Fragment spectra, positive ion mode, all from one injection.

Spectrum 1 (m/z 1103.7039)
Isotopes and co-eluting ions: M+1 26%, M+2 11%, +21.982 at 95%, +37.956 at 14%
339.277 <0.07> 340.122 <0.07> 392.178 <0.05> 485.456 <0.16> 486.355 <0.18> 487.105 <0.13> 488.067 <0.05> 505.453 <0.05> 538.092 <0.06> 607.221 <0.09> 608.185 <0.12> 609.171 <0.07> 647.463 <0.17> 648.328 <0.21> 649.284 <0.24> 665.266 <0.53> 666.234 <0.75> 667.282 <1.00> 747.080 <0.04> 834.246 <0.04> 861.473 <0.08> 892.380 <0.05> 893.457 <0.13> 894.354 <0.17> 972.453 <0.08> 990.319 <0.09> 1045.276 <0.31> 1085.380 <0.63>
[M+H]+ of C60H92N8O11; a weak lead is Aureobasidin A, CCC(C)C1NC(=O)C2CCCN2C(=O)C(Cc2ccccc2)N(C)C(=O)C(Cc2ccccc2)NC(=O)C(C(C)C)N(C)C(=O)C(C(C)CC)OC(=O)C(C(C)(C)O)N(C)C(=O)C(CC(C)C)NC(=O)C(C(C)C)N(C)C1=O or something close to it. What was isolated is the M+2 isotope of that ion. Estimated probability 0.62. RT 3349 s. Collision energy 35.

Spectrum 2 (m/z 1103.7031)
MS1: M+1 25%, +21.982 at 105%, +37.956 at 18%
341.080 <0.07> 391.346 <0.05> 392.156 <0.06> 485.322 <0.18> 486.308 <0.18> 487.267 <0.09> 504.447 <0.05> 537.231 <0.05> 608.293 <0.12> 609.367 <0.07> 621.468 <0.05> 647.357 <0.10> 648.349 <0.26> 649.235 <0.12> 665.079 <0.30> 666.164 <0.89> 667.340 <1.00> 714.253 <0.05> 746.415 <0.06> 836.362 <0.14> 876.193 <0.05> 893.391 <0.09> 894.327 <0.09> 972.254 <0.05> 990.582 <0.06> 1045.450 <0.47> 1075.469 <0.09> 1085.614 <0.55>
Tentative composition C60H93N8O11+. What was isolated is the M+2 isotope of that ion. RT 3362 s. Collision energy 35.

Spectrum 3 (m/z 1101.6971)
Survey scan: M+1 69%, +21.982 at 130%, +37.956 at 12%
339.321 <0.05> [C18H39N6+] 372.258 <0.02> 391.300 <0.03> 485.272 <0.18> 486.243 <0.07> 503.895 <0.02> 514.188 <0.05> 536.308 <0.03> 598.387 <0.03> 607.263 <0.09> 632.318 <0.04> 647.247 <0.24> 665.286 <1.00> 834.248 <0.04> 859.450 <0.03> 891.291 <0.04> 892.287 <0.04> 970.371 <0.03> 988.203 <0.03> 1043.367 <0.19> 1083.531 <0.17>
[M+H]+ of C60H92N8O11; a weak lead is Aureobasidin A, CCC(C)C1NC(=O)C2CCCN2C(=O)C(Cc2ccccc2)N(C)C(=O)C(Cc2ccccc2)NC(=O)C(C(C)C)N(C)C(=O)C(C(C)CC)OC(=O)C(C(C)(C)O)N(C)C(=O)C(CC(C)C)NC(=O)C(C(C)C)N(C)C1=O or something close to it. Estimated probability 0.56. RT 3382 s. Collision energy 35.
Possible structures for C60H92N8O11 [M+H]+ (probability): Aureobasidin A, CCC(C)C1NC(=O)C2CCCN2C(=O)C(Cc2ccccc2)N(C)C(=O)C(Cc2ccccc2)NC(=O)C(C(C)C)N(C)C(=O)C(C(C)CC)OC(=O)C(C(C)(C)O)N(C)C(=O)C(CC(C)C)NC(=O)C(C(C)C)N(C)C1=O, p=56% | other, p=44%

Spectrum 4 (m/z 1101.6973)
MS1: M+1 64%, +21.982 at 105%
339.218 <0.06> 357.168 <0.02> 372.236 <0.03> 391.150 <0.03> 485.226 <0.15> 486.218 <0.08> 504.131 <0.05> 514.218 <0.03> 598.227 <0.02> 607.272 <0.12> 632.339 <0.04> 647.176 <0.25> 665.238 <1.00> [C30H33N8O10+] 712.247 <0.02> 745.238 <0.03> 834.295 <0.03> 891.350 <0.03> 892.417 <0.04> 970.350 <0.02> 988.403 <0.03> 1043.303 <0.17> 1083.529 <0.22>
[M+H]+ of C60H92N8O11; a weak lead is Aureobasidin A, CCC(C)C1NC(=O)C2CCCN2C(=O)C(Cc2ccccc2)N(C)C(=O)C(Cc2ccccc2)NC(=O)C(C(C)C)N(C)C(=O)C(C(C)CC)OC(=O)C(C(C)(C)O)N(C)C(=O)C(CC(C)C)NC(=O)C(C(C)C)N(C)C1=O or something close to it. A better scan would help confirm this. Estimated probability 0.52. RT 3348 s. Collision energy 35.
Possible structures for C60H92N8O11 [M+H]+ (probability): Aureobasidin A, CCC(C)C1NC(=O)C2CCCN2C(=O)C(Cc2ccccc2)N(C)C(=O)C(Cc2ccccc2)NC(=O)C(C(C)C)N(C)C(=O)C(C(C)CC)OC(=O)C(C(C)(C)O)N(C)C(=O)C(CC(C)C)NC(=O)C(C(C)C)N(C)C1=O, p=52% | CCC(C)C1OC(=O)C(C(C)(C)O)N(C)C(=O)C(CC(C)C)NC(=O)C(C(C)C)N(C)C(=O)C(CC(C)C)NC(=O)C2CCCN2C(=O)C(Cc2ccccc2)N(C)C(=O)C(Cc2ccccc2)NC(=O)C(C(C)C)N(C)C1=O, p=3% | other, p=45%

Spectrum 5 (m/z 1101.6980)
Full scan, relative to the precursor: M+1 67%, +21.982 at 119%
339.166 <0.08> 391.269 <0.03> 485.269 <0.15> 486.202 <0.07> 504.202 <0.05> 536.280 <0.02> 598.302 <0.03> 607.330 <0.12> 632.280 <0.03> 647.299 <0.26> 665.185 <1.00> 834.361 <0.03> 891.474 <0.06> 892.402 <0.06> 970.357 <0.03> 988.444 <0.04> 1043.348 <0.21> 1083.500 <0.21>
Tentative composition C60H93N8O11+. A better scan would help confirm this. Much of the strong signal is not assigned to this ion. RT 3350 s. Collision energy 35.

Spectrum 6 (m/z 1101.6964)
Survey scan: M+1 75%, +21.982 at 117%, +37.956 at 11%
339.197 <0.06> 372.184 <0.04> 391.264 <0.04> 485.274 <0.16> 486.283 <0.11> 504.116 <0.05> 514.200 <0.02> 536.265 <0.02> 607.163 <0.12> [C29H27N4O11+] 632.439 <0.06> 637.309 <0.03> 647.348 <0.28> 665.246 <1.00> [C33H37N4O11+] 745.165 <0.03> 833.784 <0.03> 891.244 <0.04> 892.335 <0.09> 970.588 <0.02> 988.385 <0.04> 1043.309 <0.19> 1073.515 <0.02> 1083.575 <0.24>
[M+H]+ of C60H92N8O11; a weak lead is Aureobasidin A, CCC(C)C1NC(=O)C2CCCN2C(=O)C(Cc2ccccc2)N(C)C(=O)C(Cc2ccccc2)NC(=O)C(C(C)C)N(C)C(=O)C(C(C)CC)OC(=O)C(C(C)(C)O)N(C)C(=O)C(CC(C)C)NC(=O)C(C(C)C)N(C)C1=O or something close to it. Estimated probability 0.56. RT 3357 s. Collision energy 35.
Possible structures for C60H92N8O11 [M+H]+ (probability): Aureobasidin A, CCC(C)C1NC(=O)C2CCCN2C(=O)C(Cc2ccccc2)N(C)C(=O)C(Cc2ccccc2)NC(=O)C(C(C)C)N(C)C(=O)C(C(C)CC)OC(=O)C(C(C)(C)O)N(C)C(=O)C(CC(C)C)NC(=O)C(C(C)C)N(C)C1=O, p=56% | other, p=44%

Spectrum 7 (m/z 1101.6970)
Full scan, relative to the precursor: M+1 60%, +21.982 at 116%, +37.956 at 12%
339.214 <0.07> 357.335 <0.02> 391.187 <0.03> 485.257 <0.14> 486.221 <0.09> 504.355 <0.05> 514.115 <0.03> 536.287 <0.02> 598.239 <0.02> 607.231 <0.14> 619.207 <0.02> 632.383 <0.03> 647.177 <0.26> 665.192 <1.00> [C29H29N8O11+] 745.310 <0.03> 834.245 <0.03> 859.255 <0.02> 891.328 <0.05> 892.428 <0.03> 970.385 <0.03> 988.423 <0.04> 1043.414 <0.20> 1083.487 <0.21>
[M+H]+ of C60H92N8O11; a weak lead is Aureobasidin A, CCC(C)C1NC(=O)C2CCCN2C(=O)C(Cc2ccccc2)N(C)C(=O)C(Cc2ccccc2)NC(=O)C(C(C)C)N(C)C(=O)C(C(C)CC)OC(=O)C(C(C)(C)O)N(C)C(=O)C(CC(C)C)NC(=O)C(C(C)C)N(C)C1=O or something close to it. Estimated probability 0.56. RT 3375 s. Collision energy 35.
Possible structures for C60H92N8O11 [M+H]+ (probability): Aureobasidin A, CCC(C)C1NC(=O)C2CCCN2C(=O)C(Cc2ccccc2)N(C)C(=O)C(Cc2ccccc2)NC(=O)C(C(C)C)N(C)C(=O)C(C(C)CC)OC(=O)C(C(C)(C)O)N(C)C(=O)C(CC(C)C)NC(=O)C(C(C)C)N(C)C1=O, p=56% | other, p=44%

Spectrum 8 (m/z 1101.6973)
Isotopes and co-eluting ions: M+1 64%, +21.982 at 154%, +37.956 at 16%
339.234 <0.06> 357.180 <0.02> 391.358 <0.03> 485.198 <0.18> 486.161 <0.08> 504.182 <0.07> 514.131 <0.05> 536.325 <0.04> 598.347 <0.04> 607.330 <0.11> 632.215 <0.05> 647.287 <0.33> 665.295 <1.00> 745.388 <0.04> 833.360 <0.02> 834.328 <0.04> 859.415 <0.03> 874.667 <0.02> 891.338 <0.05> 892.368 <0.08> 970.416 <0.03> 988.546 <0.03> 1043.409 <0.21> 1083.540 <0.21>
[M+H]+ of C60H92N8O11; a weak lead is Aureobasidin A, CCC(C)C1NC(=O)C2CCCN2C(=O)C(Cc2ccccc2)N(C)C(=O)C(Cc2ccccc2)NC(=O)C(C(C)C)N(C)C(=O)C(C(C)CC)OC(=O)C(C(C)(C)O)N(C)C(=O)C(CC(C)C)NC(=O)C(C(C)C)N(C)C1=O or something close to it. Estimated probability 0.56. RT 3420 s. Collision energy 35.
Possible structures for C60H92N8O11 [M+H]+ (probability): Aureobasidin A, CCC(C)C1NC(=O)C2CCCN2C(=O)C(Cc2ccccc2)N(C)C(=O)C(Cc2ccccc2)NC(=O)C(C(C)C)N(C)C(=O)C(C(C)CC)OC(=O)C(C(C)(C)O)N(C)C(=O)C(CC(C)C)NC(=O)C(C(C)C)N(C)C1=O, p=56% | other, p=44%

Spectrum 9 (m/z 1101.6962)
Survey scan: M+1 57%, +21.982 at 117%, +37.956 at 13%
339.176 <0.05> 357.061 <0.03> 391.207 <0.02> 485.313 <0.15> 486.298 <0.11> 504.219 <0.05> 514.212 <0.03> 536.202 <0.02> 598.438 <0.03> 607.170 <0.12> [C29H27N4O11+] 632.276 <0.04> 637.195 <0.02> 647.301 <0.26> 665.211 <1.00> 745.075 <0.02> 834.323 <0.02> 859.265 <0.03> 891.401 <0.05> 892.385 <0.05> 970.349 <0.04> 1043.266 <0.20> 1073.271 <0.02> 1083.528 <0.24>
[M+H]+ of C60H92N8O11; a weak lead is Aureobasidin A, CCC(C)C1NC(=O)C2CCCN2C(=O)C(Cc2ccccc2)N(C)C(=O)C(Cc2ccccc2)NC(=O)C(C(C)C)N(C)C(=O)C(C(C)CC)OC(=O)C(C(C)(C)O)N(C)C(=O)C(CC(C)C)NC(=O)C(C(C)C)N(C)C1=O or something close to it. Estimated probability 0.56. RT 3417 s. Collision energy 35.
Possible structures for C60H92N8O11 [M+H]+ (probability): Aureobasidin A, CCC(C)C1NC(=O)C2CCCN2C(=O)C(Cc2ccccc2)N(C)C(=O)C(Cc2ccccc2)NC(=O)C(C(C)C)N(C)C(=O)C(C(C)CC)OC(=O)C(C(C)(C)O)N(C)C(=O)C(CC(C)C)NC(=O)C(C(C)C)N(C)C1=O, p=56% | other, p=44%

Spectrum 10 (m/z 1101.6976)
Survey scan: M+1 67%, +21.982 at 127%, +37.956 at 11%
339.193 <0.08> 357.162 <0.03> 372.164 <0.02> 391.304 <0.03> 485.275 <0.17> 486.328 <0.10> 504.238 <0.03> 514.127 <0.05> 536.186 <0.04> 598.368 <0.03> 607.340 <0.09> 632.346 <0.04> 637.196 <0.02> 647.213 <0.30> [C31H31N6O10+] 665.303 <1.00> 745.285 <0.04> 833.781 <0.03> 873.623 <0.03> 891.272 <0.06> 892.381 <0.06> 970.469 <0.04> 988.366 <0.05> 1043.362 <0.20> 1073.384 <0.02> 1083.565 <0.27>
[M+H]+ of C60H92N8O11; a weak lead is Aureobasidin A, CCC(C)C1NC(=O)C2CCCN2C(=O)C(Cc2ccccc2)N(C)C(=O)C(Cc2ccccc2)NC(=O)C(C(C)C)N(C)C(=O)C(C(C)CC)OC(=O)C(C(C)(C)O)N(C)C(=O)C(CC(C)C)NC(=O)C(C(C)C)N(C)C1=O or something close to it. A better scan would help confirm this. Estimated probability 0.52. RT 3364 s. Collision energy 35.
Possible structures for C60H92N8O11 [M+H]+ (probability): Aureobasidin A, CCC(C)C1NC(=O)C2CCCN2C(=O)C(Cc2ccccc2)N(C)C(=O)C(Cc2ccccc2)NC(=O)C(C(C)C)N(C)C(=O)C(C(C)CC)OC(=O)C(C(C)(C)O)N(C)C(=O)C(CC(C)C)NC(=O)C(C(C)C)N(C)C1=O, p=52% | CCC(C)C1OC(=O)C(C(C)(C)O)N(C)C(=O)C(CC(C)C)NC(=O)C(C(C)C)N(C)C(=O)C(CC(C)C)NC(=O)C2CCCN2C(=O)C(Cc2ccccc2)N(C)C(=O)C(Cc2ccccc2)NC(=O)C(C(C)C)N(C)C1=O, p=3% | other, p=45%

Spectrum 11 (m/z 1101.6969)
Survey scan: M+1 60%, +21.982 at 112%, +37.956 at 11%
339.184 <0.06> 391.173 <0.04> 485.426 <0.17> 486.272 <0.08> 504.191 <0.06> 514.235 <0.05> 536.346 <0.03> 598.320 <0.03> 607.182 <0.11> [C28H27N6O10+] 632.288 <0.04> 637.357 <0.03> 647.234 <0.28> [C33H35N4O10+] 665.203 <1.00> 745.262 <0.03> 834.186 <0.04> 891.401 <0.05> 892.374 <0.06> 988.351 <0.03> 1043.376 <0.22> 1083.006 <0.03> 1083.628 <0.18>
[M+H]+ of C60H92N8O11; a weak lead is Aureobasidin A, CCC(C)C1NC(=O)C2CCCN2C(=O)C(Cc2ccccc2)N(C)C(=O)C(Cc2ccccc2)NC(=O)C(C(C)C)N(C)C(=O)C(C(C)CC)OC(=O)C(C(C)(C)O)N(C)C(=O)C(CC(C)C)NC(=O)C(C(C)C)N(C)C1=O or something close to it. A better scan would help confirm this. Estimated probability 0.52. RT 3366 s. Collision energy 35.
Possible structures for C60H92N8O11 [M+H]+ (probability): Aureobasidin A, CCC(C)C1NC(=O)C2CCCN2C(=O)C(Cc2ccccc2)N(C)C(=O)C(Cc2ccccc2)NC(=O)C(C(C)C)N(C)C(=O)C(C(C)CC)OC(=O)C(C(C)(C)O)N(C)C(=O)C(CC(C)C)NC(=O)C(C(C)C)N(C)C1=O, p=52% | CCC(C)C1OC(=O)C(C(C)(C)O)N(C)C(=O)C(CC(C)C)NC(=O)C(C(C)C)N(C)C(=O)C(CC(C)C)NC(=O)C2CCCN2C(=O)C(Cc2ccccc2)N(C)C(=O)C(Cc2ccccc2)NC(=O)C(C(C)C)N(C)C1=O, p=3% | other, p=45%

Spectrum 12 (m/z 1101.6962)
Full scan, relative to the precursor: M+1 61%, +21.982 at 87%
339.177 <0.08> 372.315 <0.03> 391.291 <0.04> 485.259 <0.13> 486.244 <0.09> 504.323 <0.05> 514.205 <0.03> 536.192 <0.02> 598.291 <0.02> 607.298 <0.09> 632.259 <0.04> 647.304 <0.30> 665.340 <1.00> 745.214 <0.03> 834.284 <0.03> 874.336 <0.02> 891.498 <0.05> [C46H67N8O10+] 892.295 <0.06> 970.434 <0.04> 988.381 <0.06> 1043.402 <0.19> 1083.550 <0.23>
[M+H]+ of C60H92N8O11; a weak lead is Aureobasidin A, CCC(C)C1NC(=O)C2CCCN2C(=O)C(Cc2ccccc2)N(C)C(=O)C(Cc2ccccc2)NC(=O)C(C(C)C)N(C)C(=O)C(C(C)CC)OC(=O)C(C(C)(C)O)N(C)C(=O)C(CC(C)C)NC(=O)C(C(C)C)N(C)C1=O or something close to it. A better scan would help confirm this. Estimated probability 0.52. RT 3362 s. Collision energy 35.
Possible structures for C60H92N8O11 [M+H]+ (probability): Aureobasidin A, CCC(C)C1NC(=O)C2CCCN2C(=O)C(Cc2ccccc2)N(C)C(=O)C(Cc2ccccc2)NC(=O)C(C(C)C)N(C)C(=O)C(C(C)CC)OC(=O)C(C(C)(C)O)N(C)C(=O)C(CC(C)C)NC(=O)C(C(C)C)N(C)C1=O, p=52% | CCC(C)C1OC(=O)C(C(C)(C)O)N(C)C(=O)C(CC(C)C)NC(=O)C(C(C)C)N(C)C(=O)C(CC(C)C)NC(=O)C2CCCN2C(=O)C(Cc2ccccc2)N(C)C(=O)C(Cc2ccccc2)NC(=O)C(C(C)C)N(C)C1=O, p=3% | other, p=45%

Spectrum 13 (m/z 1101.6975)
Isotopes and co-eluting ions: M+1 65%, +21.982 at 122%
339.279 <0.08> [C23H35N2+] 357.312 <0.02> 372.250 <0.03> 391.195 <0.05> 485.271 <0.18> 486.235 <0.09> 504.340 <0.06> 514.291 <0.04> 536.254 <0.03> 598.168 <0.03> 607.347 <0.11> 632.262 <0.04> 637.239 <0.02> 647.340 <0.26> 665.271 <1.00> 745.242 <0.03> 834.269 <0.05> 891.373 <0.07> 892.337 <0.05> 970.417 <0.04> 988.339 <0.04> 1043.319 <0.17> 1073.454 <0.02> 1083.539 <0.23>
[M+H]+ of C60H92N8O11; a weak lead is Aureobasidin A, CCC(C)C1NC(=O)C2CCCN2C(=O)C(Cc2ccccc2)N(C)C(=O)C(Cc2ccccc2)NC(=O)C(C(C)C)N(C)C(=O)C(C(C)CC)OC(=O)C(C(C)(C)O)N(C)C(=O)C(CC(C)C)NC(=O)C(C(C)C)N(C)C1=O or something close to it. A better scan would help confirm this. Estimated probability 0.52. RT 3353 s. Collision energy 35.
Possible structures for C60H92N8O11 [M+H]+ (probability): Aureobasidin A, CCC(C)C1NC(=O)C2CCCN2C(=O)C(Cc2ccccc2)N(C)C(=O)C(Cc2ccccc2)NC(=O)C(C(C)C)N(C)C(=O)C(C(C)CC)OC(=O)C(C(C)(C)O)N(C)C(=O)C(CC(C)C)NC(=O)C(C(C)C)N(C)C1=O, p=52% | CCC(C)C1OC(=O)C(C(C)(C)O)N(C)C(=O)C(CC(C)C)NC(=O)C(C(C)C)N(C)C(=O)C(CC(C)C)NC(=O)C2CCCN2C(=O)C(Cc2ccccc2)N(C)C(=O)C(Cc2ccccc2)NC(=O)C(C(C)C)N(C)C1=O, p=3% | other, p=45%

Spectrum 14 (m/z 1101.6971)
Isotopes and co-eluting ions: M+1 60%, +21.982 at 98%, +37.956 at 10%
339.242 <0.06> 391.348 <0.07> [C17H43N8O2+] 485.278 <0.17> 486.219 <0.10> 504.205 <0.07> 514.179 <0.04> 536.247 <0.03> 598.267 <0.03> 607.311 <0.12> 632.263 <0.07> 647.182 <0.29> 665.290 <1.00> 834.341 <0.03> 873.319 <0.03> 891.323 <0.07> 892.182 <0.08> 970.298 <0.03> 988.445 <0.04> 1043.282 <0.22> 1082.993 <0.03> 1083.611 <0.28>
[M+H]+ of C60H92N8O11; a weak lead is Aureobasidin A, CCC(C)C1NC(=O)C2CCCN2C(=O)C(Cc2ccccc2)N(C)C(=O)C(Cc2ccccc2)NC(=O)C(C(C)C)N(C)C(=O)C(C(C)CC)OC(=O)C(C(C)(C)O)N(C)C(=O)C(CC(C)C)NC(=O)C(C(C)C)N(C)C1=O or something close to it. A better scan would help confirm this. Estimated probability 0.52. RT 3355 s. Collision energy 35.
Possible structures for C60H92N8O11 [M+H]+ (probability): Aureobasidin A, CCC(C)C1NC(=O)C2CCCN2C(=O)C(Cc2ccccc2)N(C)C(=O)C(Cc2ccccc2)NC(=O)C(C(C)C)N(C)C(=O)C(C(C)CC)OC(=O)C(C(C)(C)O)N(C)C(=O)C(CC(C)C)NC(=O)C(C(C)C)N(C)C1=O, p=52% | CCC(C)C1OC(=O)C(C(C)(C)O)N(C)C(=O)C(CC(C)C)NC(=O)C(C(C)C)N(C)C(=O)C(CC(C)C)NC(=O)C2CCCN2C(=O)C(Cc2ccccc2)N(C)C(=O)C(Cc2ccccc2)NC(=O)C(C(C)C)N(C)C1=O, p=3% | other, p=45%

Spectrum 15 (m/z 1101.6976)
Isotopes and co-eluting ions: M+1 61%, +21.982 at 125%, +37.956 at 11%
339.137 <0.05> 391.239 <0.04> 485.324 <0.16> 486.296 <0.07> 504.213 <0.05> 514.202 <0.04> 536.207 <0.03> 598.257 <0.03> 607.237 <0.10> 619.354 <0.02> 632.346 <0.03> 647.207 <0.27> [C31H31N6O10+] 665.215 <1.00> [C31H33N6O11+] 745.446 <0.03> 891.195 <0.04> 892.267 <0.09> 970.431 <0.04> 988.503 <0.04> 1043.428 <0.17> 1083.575 <0.25>
[M+H]+ of C60H92N8O11; a weak lead is Aureobasidin A, CCC(C)C1NC(=O)C2CCCN2C(=O)C(Cc2ccccc2)N(C)C(=O)C(Cc2ccccc2)NC(=O)C(C(C)C)N(C)C(=O)C(C(C)CC)OC(=O)C(C(C)(C)O)N(C)C(=O)C(CC(C)C)NC(=O)C(C(C)C)N(C)C1=O or something close to it. A better scan would help confirm this. Estimated probability 0.52. RT 3359 s. Collision energy 35.
Possible structures for C60H92N8O11 [M+H]+ (probability): Aureobasidin A, CCC(C)C1NC(=O)C2CCCN2C(=O)C(Cc2ccccc2)N(C)C(=O)C(Cc2ccccc2)NC(=O)C(C(C)C)N(C)C(=O)C(C(C)CC)OC(=O)C(C(C)(C)O)N(C)C(=O)C(CC(C)C)NC(=O)C(C(C)C)N(C)C1=O, p=52% | CCC(C)C1OC(=O)C(C(C)(C)O)N(C)C(=O)C(CC(C)C)NC(=O)C(C(C)C)N(C)C(=O)C(CC(C)C)NC(=O)C2CCCN2C(=O)C(Cc2ccccc2)N(C)C(=O)C(Cc2ccccc2)NC(=O)C(C(C)C)N(C)C1=O, p=3% | other, p=45%

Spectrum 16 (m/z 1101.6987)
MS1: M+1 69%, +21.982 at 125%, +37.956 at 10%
339.180 <0.07> 357.194 <0.03> 391.215 <0.03> 485.310 <0.18> 486.159 <0.13> 504.201 <0.06> 514.184 <0.04> 536.292 <0.03> 598.395 <0.05> 607.285 <0.12> 632.257 <0.02> 647.345 <0.29> 665.255 <1.00> [C32H37N6O10+] 712.433 <0.02> 745.123 <0.05> 834.125 <0.04> 859.171 <0.03> 891.349 <0.05> 892.299 <0.07> 970.459 <0.03> 988.411 <0.04> 1043.388 <0.24> 1083.586 <0.24>
[M+H]+ of C60H92N8O11; a weak lead is Aureobasidin A, CCC(C)C1NC(=O)C2CCCN2C(=O)C(Cc2ccccc2)N(C)C(=O)C(Cc2ccccc2)NC(=O)C(C(C)C)N(C)C(=O)C(C(C)CC)OC(=O)C(C(C)(C)O)N(C)C(=O)C(CC(C)C)NC(=O)C(C(C)C)N(C)C1=O or something close to it. Estimated probability 0.56. RT 3384 s. Collision energy 35.
Possible structures for C60H92N8O11 [M+H]+ (probability): Aureobasidin A, CCC(C)C1NC(=O)C2CCCN2C(=O)C(Cc2ccccc2)N(C)C(=O)C(Cc2ccccc2)NC(=O)C(C(C)C)N(C)C(=O)C(C(C)CC)OC(=O)C(C(C)(C)O)N(C)C(=O)C(CC(C)C)NC(=O)C(C(C)C)N(C)C1=O, p=56% | other, p=44%

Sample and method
Source given for the study: Spinacia oleracea
Mass spectrometer: LTQ-FT (Thermo Fisher Scientific)
Sample metadata: cultivar: Wasesaradaakari; organism: Spinacia oleracea; treatment: no film; tissue: leaf
Repository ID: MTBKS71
